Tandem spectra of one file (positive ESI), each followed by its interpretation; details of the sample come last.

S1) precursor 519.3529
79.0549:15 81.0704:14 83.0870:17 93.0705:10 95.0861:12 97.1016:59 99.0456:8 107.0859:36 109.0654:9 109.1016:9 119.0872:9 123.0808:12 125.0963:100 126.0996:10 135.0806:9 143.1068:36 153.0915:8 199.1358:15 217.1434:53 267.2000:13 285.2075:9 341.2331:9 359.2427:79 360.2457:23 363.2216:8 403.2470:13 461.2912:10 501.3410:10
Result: Best ion formula, uncertain: C27H51O9+. It comes off at 4.6 min.
Peaks:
- 79.0549 C6H7+
- 81.0704 C6H9+
- 93.0705 C7H9+
- 95.0861 C7H11+
- 97.1016 C7H13+
- 107.0859 C8H11+
- 109.0654 C7H9O+
- 109.1016 C8H13+
- 123.0808 C8H11O+
- 125.0963 C8H13O+
- 135.0806 C9H11O+
- 143.1068 C8H15O2+
- 153.0915 C9H13O2+
- 217.1434 C11H21O4+
- 285.2075 C16H29O4+
- 341.2331 C19H33O5+
- 359.2427 C19H35O6+
- 403.2470 C24H35O5+

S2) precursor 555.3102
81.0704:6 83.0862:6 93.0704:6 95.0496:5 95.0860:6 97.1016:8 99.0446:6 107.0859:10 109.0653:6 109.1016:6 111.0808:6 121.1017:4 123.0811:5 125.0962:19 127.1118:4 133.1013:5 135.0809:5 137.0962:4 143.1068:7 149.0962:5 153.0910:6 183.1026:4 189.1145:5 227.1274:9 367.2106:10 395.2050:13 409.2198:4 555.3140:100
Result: Ranked ion formulas (unconfirmed): C28H47N2O7S+ 0.25. Low-mass fragments fit 149.0962 C10H13O+, 143.1068 C8H15O2+, 137.0962 C9H13O+, 135.0809 C9H11O+, 133.1013 C10H13+, 127.1118 C8H15O+, 125.0962 C8H13O+, 123.0811 C8H11O+, 121.1017 C9H13+, 111.0808 C7H11O+, 109.1016 C8H13+, 109.0653 C7H9O+, 107.0859 C8H11+, 99.0446 C5H7O2+, 97.1016 C7H13+, 95.0860 C7H11+, 95.0496 C6H7O+, 93.0704 C7H9+, 83.0862 C6H11+, 81.0704 C6H9+. It comes off at 4.5 min.

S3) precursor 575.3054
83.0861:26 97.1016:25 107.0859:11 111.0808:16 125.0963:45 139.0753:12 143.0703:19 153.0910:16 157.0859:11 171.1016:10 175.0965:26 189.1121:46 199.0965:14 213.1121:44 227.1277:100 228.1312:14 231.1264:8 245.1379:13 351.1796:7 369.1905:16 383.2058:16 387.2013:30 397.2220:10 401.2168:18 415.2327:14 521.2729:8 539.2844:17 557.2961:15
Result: Best ion formula, uncertain: C28H47O12+. It comes off at 4.6 min.
Peaks:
- 83.0861 C6H11+
- 97.1016 C7H13+
- 107.0859 C8H11+
- 111.0808 C7H11O+
- 125.0963 C8H13O+
- 139.0753 C8H11O2+
- 143.0703 C7H11O3+
- 153.0910 C9H13O2+
- 157.0859 C8H13O3+
- 171.1016 C9H15O3+
- 175.0965 C8H15O4+
- 189.1121 C9H17O4+
- 199.0965 C10H15O4+
- 213.1121 C11H17O4+
- 227.1277 C12H19O4+
- 245.1379 C12H21O5+
- 351.1796 C19H27O6+
- 369.1905 C19H29O7+
- 383.2058 C20H31O7+
- 387.2013 C19H31O8+
- 397.2220 C21H33O7+
- 401.2168 C20H33O8+
- 415.2327 C21H35O8+
- 539.2844 C28H43O10+ loss of 2 H2O
- 557.2961 C28H45O11+ loss of H2O

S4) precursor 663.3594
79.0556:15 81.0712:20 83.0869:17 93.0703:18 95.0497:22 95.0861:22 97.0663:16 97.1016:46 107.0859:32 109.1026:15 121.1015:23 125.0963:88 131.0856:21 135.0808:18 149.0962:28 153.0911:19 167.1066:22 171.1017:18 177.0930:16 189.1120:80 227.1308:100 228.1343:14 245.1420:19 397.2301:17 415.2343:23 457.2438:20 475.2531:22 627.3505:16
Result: Likely formula C32H54O14 ([M+H]+, ion C32H55O14+). Estimated probability 0.88. It comes off at 4.5 min.
Peaks:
- 93.0703 C7H9+
- 95.0497 C6H7O+
- 95.0861 C7H11+
- 97.1016 C7H13+
- 107.0859 C8H11+
- 121.1015 C9H13+
- 125.0963 C8H13O+
- 131.0856 C10H11+
- 135.0808 C9H11O+
- 149.0962 C10H13O+
- 153.0911 C9H13O2+
- 167.1066 C10H15O2+
- 171.1017 C9H15O3+
- 189.1120 C9H17O4+
- 415.2343 C21H35O8+
- 457.2438 C23H37O9+
- 475.2531 C23H39O10+

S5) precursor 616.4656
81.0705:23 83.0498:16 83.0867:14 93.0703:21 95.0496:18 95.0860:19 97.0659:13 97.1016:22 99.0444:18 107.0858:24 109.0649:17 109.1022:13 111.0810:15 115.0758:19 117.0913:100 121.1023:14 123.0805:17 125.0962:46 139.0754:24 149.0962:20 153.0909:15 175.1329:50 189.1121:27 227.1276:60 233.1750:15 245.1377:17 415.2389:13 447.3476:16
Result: Low-mass fragments fit 149.0962 C10H13O+, 125.0962 C8H13O+, 123.0805 C8H11O+, 117.0913 C6H13O2+, 115.0758 C6H11O2+, 111.0810 C7H11O+, 109.0649 C7H9O+, 107.0858 C8H11+, 99.0444 C5H7O2+, 97.1016 C7H13+, 95.0860 C7H11+, 95.0496 C6H7O+, 93.0703 C7H9+, 83.0498 C5H7O+, 81.0705 C6H9+. It comes off at 4.6 min.

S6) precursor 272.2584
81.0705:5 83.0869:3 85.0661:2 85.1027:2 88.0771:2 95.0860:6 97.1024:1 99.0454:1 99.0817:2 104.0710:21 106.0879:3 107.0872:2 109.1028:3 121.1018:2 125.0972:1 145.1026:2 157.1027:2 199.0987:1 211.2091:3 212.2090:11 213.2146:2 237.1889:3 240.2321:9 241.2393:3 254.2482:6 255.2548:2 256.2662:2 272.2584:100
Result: Best ion formula, uncertain: C16H34NO2+. Estimated probability 0.80. It comes off at 4.6 min.
Peaks:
- 81.0705 C6H9+
- 95.0860 C7H11+
- 104.0710 C4H10NO2+
- 121.1018 C9H13+
- 125.0972 C8H13O+
- 240.2321 C15H30NO+ loss of CH4O
- 254.2482 C16H32NO+ loss of H2O
- 272.2584 C16H34NO2+ (precursor)

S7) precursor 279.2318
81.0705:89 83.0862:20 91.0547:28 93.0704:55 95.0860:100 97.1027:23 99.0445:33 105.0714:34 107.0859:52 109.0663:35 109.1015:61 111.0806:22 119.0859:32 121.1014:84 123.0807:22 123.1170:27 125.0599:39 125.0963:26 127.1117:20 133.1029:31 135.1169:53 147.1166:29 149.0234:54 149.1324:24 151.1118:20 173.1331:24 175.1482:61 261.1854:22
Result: Ranked ion formulas (unconfirmed): C18H31O2+ 0.91. Assuming C18H31O2+: peaks explained: 175.1482 C13H19+, 151.1118 C10H15O+, 149.1324 C11H17+, 147.1166 C11H15+, 135.1169 C10H15+, 127.1117 C8H15O+, 125.0963 C8H13O+, 125.0599 C7H9O2+, 123.1170 C9H15+, 123.0807 C8H11O+, 121.1014 C9H13+, 119.0859 C9H11+, 111.0806 C7H11O+, 109.1015 C8H13+, 107.0859 C8H11+, 99.0445 C5H7O2+, 95.0860 C7H11+, 93.0704 C7H9+, 91.0547 C7H7+, 83.0862 C6H11+, 81.0705 C6H9+. It comes off at 4.5 min.

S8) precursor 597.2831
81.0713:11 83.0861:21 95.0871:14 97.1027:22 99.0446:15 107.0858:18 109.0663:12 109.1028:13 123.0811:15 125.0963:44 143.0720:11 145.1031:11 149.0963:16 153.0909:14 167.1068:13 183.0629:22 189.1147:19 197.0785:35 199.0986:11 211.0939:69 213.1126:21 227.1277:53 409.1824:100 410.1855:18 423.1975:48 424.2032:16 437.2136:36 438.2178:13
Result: Low-mass fragments fit 149.0963 C10H13O+, 125.0963 C8H13O+, 123.0811 C8H11O+, 107.0858 C8H11+, 99.0446 C5H7O2+, 83.0861 C6H11+. It comes off at 4.6 min.

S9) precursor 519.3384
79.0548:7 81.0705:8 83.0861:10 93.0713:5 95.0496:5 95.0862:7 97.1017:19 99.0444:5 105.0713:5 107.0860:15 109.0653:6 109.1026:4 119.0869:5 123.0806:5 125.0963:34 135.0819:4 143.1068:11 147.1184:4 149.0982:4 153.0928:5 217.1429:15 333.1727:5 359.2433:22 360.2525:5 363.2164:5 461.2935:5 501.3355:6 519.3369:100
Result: Low-mass fragments fit 143.1068 C8H15O2+, 125.0963 C8H13O+, 123.0806 C8H11O+, 109.0653 C7H9O+, 107.0860 C8H11+, 99.0444 C5H7O2+, 97.1017 C7H13+, 95.0862 C7H11+, 95.0496 C6H7O+, 83.0861 C6H11+, 81.0705 C6H9+, 79.0548 C6H7+. It comes off at 4.5 min.

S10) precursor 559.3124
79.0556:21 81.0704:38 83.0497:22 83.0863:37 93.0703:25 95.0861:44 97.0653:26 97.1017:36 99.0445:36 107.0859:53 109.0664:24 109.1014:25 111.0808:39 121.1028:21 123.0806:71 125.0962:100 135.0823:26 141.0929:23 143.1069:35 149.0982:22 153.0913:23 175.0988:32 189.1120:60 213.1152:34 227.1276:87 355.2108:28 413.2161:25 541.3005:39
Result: Ranked ion formulas (unconfirmed): C29H43N4O7+ 0.24. Low-mass fragments fit 153.0913 C9H13O2+, 143.1069 C8H15O2+, 125.0962 C8H13O+, 123.0806 C8H11O+, 111.0808 C7H11O+, 109.1014 C8H13+, 107.0859 C8H11+, 99.0445 C5H7O2+, 97.1017 C7H13+, 97.0653 C6H9O+, 95.0861 C7H11+, 93.0703 C7H9+, 83.0497 C5H7O+, 81.0704 C6H9+. It comes off at 4.5 min.

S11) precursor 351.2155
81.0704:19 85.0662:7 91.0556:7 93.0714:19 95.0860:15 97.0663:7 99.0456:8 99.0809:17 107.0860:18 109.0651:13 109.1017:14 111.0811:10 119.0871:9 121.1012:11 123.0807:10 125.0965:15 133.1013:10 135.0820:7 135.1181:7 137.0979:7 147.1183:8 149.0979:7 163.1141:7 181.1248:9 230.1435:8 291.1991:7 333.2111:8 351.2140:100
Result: Best ion formula, uncertain: C18H32NaO5+. It comes off at 4.6 min.

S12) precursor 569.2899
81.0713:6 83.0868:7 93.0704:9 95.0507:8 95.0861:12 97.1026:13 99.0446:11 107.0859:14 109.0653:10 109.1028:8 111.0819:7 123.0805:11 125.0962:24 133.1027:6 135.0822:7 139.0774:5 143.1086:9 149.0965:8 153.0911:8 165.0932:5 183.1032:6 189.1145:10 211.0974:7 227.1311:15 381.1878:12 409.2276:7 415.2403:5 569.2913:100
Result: Low-mass fragments fit 149.0965 C10H13O+, 125.0962 C8H13O+, 123.0805 C8H11O+, 109.0653 C7H9O+, 107.0859 C8H11+, 99.0446 C5H7O2+, 95.0861 C7H11+, 93.0704 C7H9+. It comes off at 4.5 min.

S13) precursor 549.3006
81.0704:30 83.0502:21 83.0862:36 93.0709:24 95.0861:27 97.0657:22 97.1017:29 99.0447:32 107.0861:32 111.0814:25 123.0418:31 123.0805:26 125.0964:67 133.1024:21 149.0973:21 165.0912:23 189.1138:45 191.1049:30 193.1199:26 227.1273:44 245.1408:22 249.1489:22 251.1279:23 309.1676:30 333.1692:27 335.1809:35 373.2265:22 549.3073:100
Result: Low-mass fragments fit 125.0964 C8H13O+, 123.0805 C8H11O+, 107.0861 C8H11+, 99.0447 C5H7O2+, 97.1017 C7H13+, 95.0861 C7H11+, 83.0862 C6H11+, 81.0704 C6H9+. It comes off at 4.6 min.

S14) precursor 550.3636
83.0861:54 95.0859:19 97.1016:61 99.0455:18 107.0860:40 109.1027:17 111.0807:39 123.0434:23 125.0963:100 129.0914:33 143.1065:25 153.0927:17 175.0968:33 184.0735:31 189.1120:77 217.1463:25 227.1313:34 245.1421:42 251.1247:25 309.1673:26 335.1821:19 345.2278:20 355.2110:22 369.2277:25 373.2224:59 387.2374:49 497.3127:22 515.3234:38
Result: Low-mass fragments fit 143.1065 C8H15O2+, 129.0914 C7H13O2+, 125.0963 C8H13O+, 111.0807 C7H11O+, 107.0860 C8H11+, 97.1016 C7H13+, 95.0859 C7H11+, 83.0861 C6H11+. It comes off at 4.5 min.

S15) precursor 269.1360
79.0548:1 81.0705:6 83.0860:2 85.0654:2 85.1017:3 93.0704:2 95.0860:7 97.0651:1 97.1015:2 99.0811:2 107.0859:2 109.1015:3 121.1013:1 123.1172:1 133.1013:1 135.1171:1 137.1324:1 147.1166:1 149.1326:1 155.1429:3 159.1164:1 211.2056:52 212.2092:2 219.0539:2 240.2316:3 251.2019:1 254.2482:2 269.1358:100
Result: Best ion formula, uncertain: C12H22NaO5+. Another ion of the same compound would help confirm this. It comes off at 4.6 min.

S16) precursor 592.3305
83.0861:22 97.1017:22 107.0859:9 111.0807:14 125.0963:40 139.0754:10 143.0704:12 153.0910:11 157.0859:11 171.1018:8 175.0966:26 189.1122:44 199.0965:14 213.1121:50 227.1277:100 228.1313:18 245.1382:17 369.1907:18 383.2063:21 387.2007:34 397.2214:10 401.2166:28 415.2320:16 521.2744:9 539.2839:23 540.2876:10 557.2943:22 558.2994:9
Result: Best ion formula, uncertain: C28H50NO12+. It comes off at 4.6 min.
Peaks:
- 83.0861 C6H11+
- 97.1017 C7H13+
- 107.0859 C8H11+
- 111.0807 C7H11O+
- 125.0963 C8H13O+
- 139.0754 C8H11O2+
- 143.0704 C7H11O3+
- 153.0910 C9H13O2+
- 157.0859 C8H13O3+
- 171.1018 C9H15O3+
- 175.0966 C8H15O4+
- 189.1122 C9H17O4+
- 199.0965 C10H15O4+
- 213.1121 C11H17O4+
- 227.1277 C12H19O4+
- 245.1382 C12H21O5+
- 369.1907 C19H29O7+
- 383.2063 C20H31O7+
- 387.2007 C19H31O8+
- 397.2214 C21H33O7+
- 401.2166 C20H33O8+
- 415.2320 C21H35O8+
- 521.2744 C28H41O9+ loss of H9NO3
- 539.2839 C28H43O10+ loss of 2 H2O + NH3

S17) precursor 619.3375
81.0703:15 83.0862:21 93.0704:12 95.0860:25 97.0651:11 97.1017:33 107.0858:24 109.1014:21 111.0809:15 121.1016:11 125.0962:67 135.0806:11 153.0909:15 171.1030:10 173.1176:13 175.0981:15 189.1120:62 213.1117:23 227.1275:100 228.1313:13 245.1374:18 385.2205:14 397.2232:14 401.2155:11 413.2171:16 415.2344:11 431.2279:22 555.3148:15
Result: Low-mass fragments fit 173.1176 C9H17O3+, 135.0806 C9H11O+, 125.0962 C8H13O+, 121.1016 C9H13+, 111.0809 C7H11O+, 109.1014 C8H13+, 107.0858 C8H11+, 97.1017 C7H13+, 97.0651 C6H9O+, 95.0860 C7H11+, 93.0704 C7H9+, 83.0862 C6H11+, 81.0703 C6H9+. It comes off at 4.5 min.

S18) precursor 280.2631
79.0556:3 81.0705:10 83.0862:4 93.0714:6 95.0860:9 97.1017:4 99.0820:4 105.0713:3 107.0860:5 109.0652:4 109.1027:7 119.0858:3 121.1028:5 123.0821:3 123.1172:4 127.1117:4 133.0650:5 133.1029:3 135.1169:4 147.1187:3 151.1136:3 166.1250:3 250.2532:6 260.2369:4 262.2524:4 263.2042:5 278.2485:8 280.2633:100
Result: Composition C18H34NO+; not identified further. It comes off at 4.6 min.

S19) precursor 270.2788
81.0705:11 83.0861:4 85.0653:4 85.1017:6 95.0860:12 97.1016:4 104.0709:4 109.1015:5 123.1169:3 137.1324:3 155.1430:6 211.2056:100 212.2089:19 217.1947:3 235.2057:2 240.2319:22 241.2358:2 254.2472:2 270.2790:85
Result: Likely formula C17H36NO ([M]+, ion C17H36NO+). Estimated probability 0.86. It comes off at 4.5 min.
Peaks:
- 81.0705 C6H9+
- 85.0653 C5H9O+
- 85.1017 C6H13+
- 95.0860 C7H11+
- 109.1015 C8H13+
- 155.1430 C10H19O+
- 211.2056 C14H27O+ loss of C3H9N
- 240.2319 C15H30NO+ loss of C2H6
- 270.2790 C17H36NO+ (precursor)
Structure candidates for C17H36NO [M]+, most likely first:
- trimethyl(5-oxotetradecyl)azanium, CCCCCCCCCC(=O)CCCC[N+](C)(C)C 0.49
- something else 0.51

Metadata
Listed for the study as a whole: Homo sapiens, environmental samples
MS platform: Orbitrap (Q-Exactive)
Study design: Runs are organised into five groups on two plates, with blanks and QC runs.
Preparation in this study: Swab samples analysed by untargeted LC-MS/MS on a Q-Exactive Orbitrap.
Sample metadata: material: swab
MassIVE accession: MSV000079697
